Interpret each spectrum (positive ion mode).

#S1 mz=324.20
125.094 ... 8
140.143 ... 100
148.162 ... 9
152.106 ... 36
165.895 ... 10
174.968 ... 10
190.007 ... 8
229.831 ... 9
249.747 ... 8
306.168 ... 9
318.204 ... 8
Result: By mass alone: 140.143 C9H18N+. No formula scored well. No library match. Observed at 4.6 min.

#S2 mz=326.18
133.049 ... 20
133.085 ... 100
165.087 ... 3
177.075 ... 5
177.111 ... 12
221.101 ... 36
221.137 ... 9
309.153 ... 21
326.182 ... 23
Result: No formula scored well. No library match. Observed at 4.6 min.

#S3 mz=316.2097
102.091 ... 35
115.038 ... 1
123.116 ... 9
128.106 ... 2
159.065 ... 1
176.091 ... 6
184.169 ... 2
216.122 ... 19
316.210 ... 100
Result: By mass alone: 123.116 C9H15+. No formula scored well. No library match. Observed at 5.4 min.

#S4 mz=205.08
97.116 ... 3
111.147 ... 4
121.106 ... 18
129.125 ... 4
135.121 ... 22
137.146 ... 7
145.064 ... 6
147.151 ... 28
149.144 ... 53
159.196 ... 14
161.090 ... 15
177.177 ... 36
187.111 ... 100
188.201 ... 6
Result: By mass alone: 161.090 C6H13N2O3+. No formula scored well. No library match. Observed at 5.7 min.

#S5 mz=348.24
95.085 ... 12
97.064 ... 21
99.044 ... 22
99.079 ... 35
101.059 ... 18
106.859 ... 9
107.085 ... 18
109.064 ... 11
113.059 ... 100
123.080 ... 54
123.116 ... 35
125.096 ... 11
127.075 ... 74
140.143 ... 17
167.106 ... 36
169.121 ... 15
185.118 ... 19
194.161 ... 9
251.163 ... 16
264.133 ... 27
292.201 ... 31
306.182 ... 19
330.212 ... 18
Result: By mass alone: 140.143 C9H18N+, 123.116 C9H15+, 107.085 C8H11+, 95.085 C7H11+. No formula scored well. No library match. Observed at 5.5 min.

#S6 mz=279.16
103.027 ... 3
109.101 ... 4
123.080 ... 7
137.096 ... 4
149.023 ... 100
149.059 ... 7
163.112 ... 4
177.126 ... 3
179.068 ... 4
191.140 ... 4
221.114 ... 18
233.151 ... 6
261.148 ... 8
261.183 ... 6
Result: No formula scored well. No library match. Observed at 4.7 min.

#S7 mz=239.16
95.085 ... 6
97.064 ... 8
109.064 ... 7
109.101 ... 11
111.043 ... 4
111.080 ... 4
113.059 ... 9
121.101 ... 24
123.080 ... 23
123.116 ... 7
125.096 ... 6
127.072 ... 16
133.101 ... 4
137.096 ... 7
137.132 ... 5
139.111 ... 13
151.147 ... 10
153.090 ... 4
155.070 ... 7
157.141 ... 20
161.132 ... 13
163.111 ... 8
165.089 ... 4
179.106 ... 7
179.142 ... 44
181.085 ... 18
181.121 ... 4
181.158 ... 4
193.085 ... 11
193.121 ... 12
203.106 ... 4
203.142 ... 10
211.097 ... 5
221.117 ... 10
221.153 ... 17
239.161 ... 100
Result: No formula scored well. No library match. Observed at 5.6 min.

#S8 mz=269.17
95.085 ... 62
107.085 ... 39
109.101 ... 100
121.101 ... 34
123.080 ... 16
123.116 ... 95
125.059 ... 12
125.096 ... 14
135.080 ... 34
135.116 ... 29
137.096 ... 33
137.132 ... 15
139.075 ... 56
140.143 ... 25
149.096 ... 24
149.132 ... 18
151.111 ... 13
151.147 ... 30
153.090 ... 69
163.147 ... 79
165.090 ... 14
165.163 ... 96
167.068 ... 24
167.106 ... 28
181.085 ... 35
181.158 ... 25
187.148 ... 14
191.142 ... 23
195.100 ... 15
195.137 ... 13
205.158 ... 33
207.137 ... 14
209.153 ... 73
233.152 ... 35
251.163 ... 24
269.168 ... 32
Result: No formula scored well. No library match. Observed at 5.2 min.

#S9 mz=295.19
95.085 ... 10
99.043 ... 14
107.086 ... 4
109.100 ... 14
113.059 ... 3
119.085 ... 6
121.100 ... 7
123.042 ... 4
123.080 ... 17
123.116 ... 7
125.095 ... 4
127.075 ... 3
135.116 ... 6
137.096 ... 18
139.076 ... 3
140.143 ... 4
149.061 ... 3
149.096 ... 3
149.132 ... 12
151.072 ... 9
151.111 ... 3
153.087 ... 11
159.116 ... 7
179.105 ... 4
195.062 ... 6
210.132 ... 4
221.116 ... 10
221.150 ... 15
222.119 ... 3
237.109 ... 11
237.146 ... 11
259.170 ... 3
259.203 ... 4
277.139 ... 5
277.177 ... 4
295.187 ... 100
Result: By mass alone: 159.116 C12H15+, 149.132 C11H17+, 149.096 C10H13O+, 140.143 C9H18N+, 135.116 C10H15+, 127.075 C7H11O2+, 123.116 C9H15+, 121.100 C9H13+, 119.085 C9H11+, 109.100 C8H13+, 107.086 C8H11+, 95.085 C7H11+. No formula scored well. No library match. Observed at 5.1 min.

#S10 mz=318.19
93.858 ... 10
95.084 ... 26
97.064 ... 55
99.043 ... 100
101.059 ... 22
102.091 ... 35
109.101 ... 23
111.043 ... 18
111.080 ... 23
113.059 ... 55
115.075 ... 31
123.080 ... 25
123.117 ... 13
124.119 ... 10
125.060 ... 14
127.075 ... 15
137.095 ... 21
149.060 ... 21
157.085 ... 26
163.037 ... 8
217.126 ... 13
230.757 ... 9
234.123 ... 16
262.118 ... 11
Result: By mass alone: 125.060 C7H9O2+, 123.117 C9H15+, 109.101 C8H13+, 95.084 C7H11+. No formula scored well. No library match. Observed at 5.4 min.

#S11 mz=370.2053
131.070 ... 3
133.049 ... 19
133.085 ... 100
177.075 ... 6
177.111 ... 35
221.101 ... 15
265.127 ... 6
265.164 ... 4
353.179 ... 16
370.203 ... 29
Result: No formula scored well. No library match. Observed at 4.8 min.

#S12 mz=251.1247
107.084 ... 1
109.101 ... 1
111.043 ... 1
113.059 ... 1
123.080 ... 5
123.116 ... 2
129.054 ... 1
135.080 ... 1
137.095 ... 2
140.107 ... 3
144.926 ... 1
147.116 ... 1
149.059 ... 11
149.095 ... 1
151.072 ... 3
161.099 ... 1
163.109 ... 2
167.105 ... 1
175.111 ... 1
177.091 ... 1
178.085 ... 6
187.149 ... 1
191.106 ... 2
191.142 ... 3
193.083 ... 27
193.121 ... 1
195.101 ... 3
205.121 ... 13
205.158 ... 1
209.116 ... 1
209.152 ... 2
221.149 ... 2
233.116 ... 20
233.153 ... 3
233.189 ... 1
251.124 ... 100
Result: By mass alone: 123.116 C9H15+. No formula scored well. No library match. Observed at 4.0 min.

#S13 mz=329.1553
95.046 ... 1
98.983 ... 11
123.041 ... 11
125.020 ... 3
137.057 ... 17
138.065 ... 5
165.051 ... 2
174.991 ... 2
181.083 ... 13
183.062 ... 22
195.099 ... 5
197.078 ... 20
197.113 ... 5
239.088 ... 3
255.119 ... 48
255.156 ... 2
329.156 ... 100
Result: No formula scored well. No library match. Observed at 4.8 min.

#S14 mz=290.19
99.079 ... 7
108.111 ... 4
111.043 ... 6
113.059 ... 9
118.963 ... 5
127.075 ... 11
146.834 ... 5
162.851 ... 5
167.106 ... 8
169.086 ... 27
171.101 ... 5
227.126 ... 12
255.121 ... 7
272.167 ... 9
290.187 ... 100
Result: By mass alone: 127.075 C7H11O2+. No formula scored well. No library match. Observed at 5.4 min.

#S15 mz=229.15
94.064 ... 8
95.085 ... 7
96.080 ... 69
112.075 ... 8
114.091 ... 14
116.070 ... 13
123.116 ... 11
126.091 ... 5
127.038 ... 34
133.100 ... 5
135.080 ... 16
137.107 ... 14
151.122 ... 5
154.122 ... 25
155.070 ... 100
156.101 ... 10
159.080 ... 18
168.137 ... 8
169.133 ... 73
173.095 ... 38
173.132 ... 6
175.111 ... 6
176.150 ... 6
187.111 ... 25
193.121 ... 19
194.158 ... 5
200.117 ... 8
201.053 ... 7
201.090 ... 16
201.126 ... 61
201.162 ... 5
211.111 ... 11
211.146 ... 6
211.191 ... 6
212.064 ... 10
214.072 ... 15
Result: No formula scored well. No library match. Observed at 5.6 min.

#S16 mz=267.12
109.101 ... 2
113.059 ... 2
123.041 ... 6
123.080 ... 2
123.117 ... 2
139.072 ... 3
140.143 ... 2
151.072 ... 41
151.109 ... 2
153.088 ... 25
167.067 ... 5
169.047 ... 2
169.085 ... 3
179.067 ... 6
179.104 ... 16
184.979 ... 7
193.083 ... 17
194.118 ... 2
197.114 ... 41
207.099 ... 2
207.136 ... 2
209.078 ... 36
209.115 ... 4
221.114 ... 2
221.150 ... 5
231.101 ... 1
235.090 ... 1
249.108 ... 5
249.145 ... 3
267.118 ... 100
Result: No formula scored well. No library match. Observed at 3.9 min.

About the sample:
Source: Homo sapiens
Acquired on: LTQ Orbitrap Velos
This injection: treatment: icMERS-CoV infection; material: primary human microvascular endothelial cells; extract: MPLEx chloroform phase (lipids); method: lipidomics, positive mode, HSS T3 column, LTQ Orbitrap Velos; time: 0 h
Study: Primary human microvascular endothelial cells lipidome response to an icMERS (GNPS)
Tags: omics, lipidomics, MERS-CoV
Repository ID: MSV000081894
